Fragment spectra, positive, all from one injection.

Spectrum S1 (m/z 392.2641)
57.0697 (rel. 116) "C4H9+" / 71.0854 (rel. 107) "C5H11+" / 88.1119 (rel. 104) "C5H14N+" / 149.0231 (rel. 1000) "C8H5O3+" / 150.0266 (rel. 394) / 167.0336 (rel. 94) "C8H7O4+" / 168.0374 (rel. 56)
Assignment: Best ion formula, uncertain: C19H38NO7+. Another ion of the same compound would help confirm this. The spectrum may be mixed. RT = 20.9 min Collision energy 30.

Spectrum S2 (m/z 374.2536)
88.1120 (rel. 1000) "C5H14N+" / 102.1277 (rel. 460) "C6H16N+" / 134.0867 (rel. 155) / 357.7623 (rel. 133)
Assignment: Best ion formula, uncertain: C19H36NO6+. A better scan would help confirm this. RT = 20.9 min Collision energy 30.

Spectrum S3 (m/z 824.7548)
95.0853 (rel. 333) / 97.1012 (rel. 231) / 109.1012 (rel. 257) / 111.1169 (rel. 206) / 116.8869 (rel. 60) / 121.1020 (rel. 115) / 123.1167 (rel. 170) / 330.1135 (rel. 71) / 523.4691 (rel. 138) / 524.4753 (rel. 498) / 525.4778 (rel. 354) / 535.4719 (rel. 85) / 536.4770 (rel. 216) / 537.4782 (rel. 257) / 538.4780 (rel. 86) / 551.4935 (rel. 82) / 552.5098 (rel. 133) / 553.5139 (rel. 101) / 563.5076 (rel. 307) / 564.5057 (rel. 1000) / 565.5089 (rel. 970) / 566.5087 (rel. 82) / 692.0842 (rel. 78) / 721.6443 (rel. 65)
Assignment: Small ions: 123.1167 C9H15+, 111.1169 C8H15+, 109.1012 C8H13+, 97.1012 C7H13+, 95.0853 C7H11+. RT = 20.9 min Collision energy 30.

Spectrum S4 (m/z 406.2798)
62.0617 (rel. 150) / 88.1117 (rel. 1000) "C5H14N+" / 148.9144 (rel. 134) / 252.1321 (rel. 152) / 283.1599 (rel. 135) / 342.3127 (rel. 147)
Assignment: Best ion formula, uncertain: C20H40NO7+. A better scan would help confirm this. RT = 20.9 min Collision energy 30.

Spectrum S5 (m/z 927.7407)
109.1010 (rel. 92) "C8H13+" / 121.1007 (rel. 98) "C9H13+" / 257.9325 (rel. 89) / 603.5232 (rel. 101) / 604.5387 (rel. 151) / 605.5476 (rel. 141) "C37H74NaO4+" / 627.5181 (rel. 118) / 927.7413 (rel. 1000) "C59H100NaO6+ (precursor)"
Assignment: Best ion formula, uncertain: C59H100NaO6+. The spectrum may be mixed. RT = 20.9 min Collision energy 30.

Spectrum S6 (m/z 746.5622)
89.0598 (rel. 1000) "C4H9O2+" / 133.0860 (rel. 946) "C6H13O3+" / 177.1127 (rel. 340) "C8H17O4+" / 236.1033 (rel. 246) "C13H16O4+•" / 257.2174 (rel. 234)
Assignment: Ion C37H80NO13+, likely [M+NH4]+ of C37H76O13; structure open. RT = 20.9 min Collision energy 30.
Ranked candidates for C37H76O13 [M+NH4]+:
  CCCCCCCCCCCCCOCCOCCOCCOCCOCCOCCOCCOCCOCCOCCOCCOCCO: 0.18
  CC(C)CCCCCCCCCCOCCOCCOCCOCCOCCOCCOCCOCCOCCOCCOCCOCCO: 0.03
  something else: 0.79

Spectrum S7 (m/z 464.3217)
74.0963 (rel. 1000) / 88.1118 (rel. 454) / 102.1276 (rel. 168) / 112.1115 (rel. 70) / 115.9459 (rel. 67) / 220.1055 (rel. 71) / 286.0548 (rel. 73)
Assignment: Small ions: 112.1115 C7H14N+, 102.1276 C6H16N+, 88.1118 C5H14N+, 74.0963 C4H12N+. Tentative formulas, best first: C23H46NO8+ 0.81. The spectrum may be mixed. RT = 20.9 min Collision energy 30.

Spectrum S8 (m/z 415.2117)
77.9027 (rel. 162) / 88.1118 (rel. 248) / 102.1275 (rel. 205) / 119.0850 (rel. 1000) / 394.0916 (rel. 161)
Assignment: Small ions: 119.0850 C9H11+, 102.1275 C6H16N+, 88.1118 C5H14N+. RT = 20.9 min Collision energy 30.

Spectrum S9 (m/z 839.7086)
95.0852 (rel. 23) "C7H11+" / 109.1008 (rel. 15) "C8H13+" / 115.1503 (rel. 13) / 121.1011 (rel. 13) "C9H13+" / 281.7382 (rel. 13) / 499.1937 (rel. 13) / 535.4706 (rel. 14) "C34H63O4+" / 549.4825 (rel. 76) / 552.4984 (rel. 17) / 553.5023 (rel. 15) / 571.4702 (rel. 81) / 575.5051 (rel. 34) / 597.4840 (rel. 48) "C37H66NaO4+" / 611.4985 (rel. 19) "C38H68NaO4+" / 839.7088 (rel. 1000) "C52H96NaO6+ (precursor)"
Assignment: Best ion formula, uncertain: C52H96NaO6+. RT = 20.9 min Collision energy 30.

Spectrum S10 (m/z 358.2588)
60.8918 (rel. 293) / 88.1120 (rel. 1000) "C5H14N+" / 98.9549 (rel. 277) / 102.1278 (rel. 550) "C6H16N+"
Assignment: Best ion formula, uncertain: C19H36NO5+. The spectrum may be mixed. RT = 20.9 min Collision energy 30.

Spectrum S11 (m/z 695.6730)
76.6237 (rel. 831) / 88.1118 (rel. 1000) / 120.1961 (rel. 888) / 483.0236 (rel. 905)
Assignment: Best ion formula, uncertain: C44H88NO4+. The selected precursor is its M+1 isotope peak. RT = 20.9 min Collision energy 30.

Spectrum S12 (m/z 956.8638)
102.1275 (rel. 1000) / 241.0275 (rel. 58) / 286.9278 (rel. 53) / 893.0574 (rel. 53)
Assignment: Best ion formula, uncertain: C61H114NO6+. Likely class: Glycerolipids. RT = 20.9 min Collision energy 30.

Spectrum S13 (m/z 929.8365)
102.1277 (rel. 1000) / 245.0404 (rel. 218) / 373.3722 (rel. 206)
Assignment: Best ion formula, uncertain: C59H110NO6+. Likely class: Glycerolipids. The selected precursor is its M+1 isotope peak. RT = 20.9 min Collision energy 30.

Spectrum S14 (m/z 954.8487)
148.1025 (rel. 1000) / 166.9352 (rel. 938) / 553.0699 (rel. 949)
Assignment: Best ion formula, uncertain: C61H112NO6+. Some main peaks are unassigned, so the spectrum may be mixed. RT = 20.9 min Collision energy 30.

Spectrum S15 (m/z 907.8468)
102.1272 (rel. 1000) "C6H16N+" / 168.1561 (rel. 182) / 177.8863 (rel. 163) / 287.2354 (rel. 256) / 339.2918 (rel. 262) "C24H37N+•"
Assignment: Best ion formula, uncertain: C56H111N2O6+. Another ion of the same compound would help confirm this. RT = 20.9 min Collision energy 30.

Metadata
Source: Caenorhabditis elegans
MS platform: Thermo Orbitrap ID-X Tribrid
Sample metadata: method: positive mode lipidomics, C18; time: day 1 adult; material: whole worms (day 1 adults); genotype: osm-8(dr170) mutant; medium: NGM plates with OP50, 51 mM NaCl; sample source: C.Elegans tissue
Project: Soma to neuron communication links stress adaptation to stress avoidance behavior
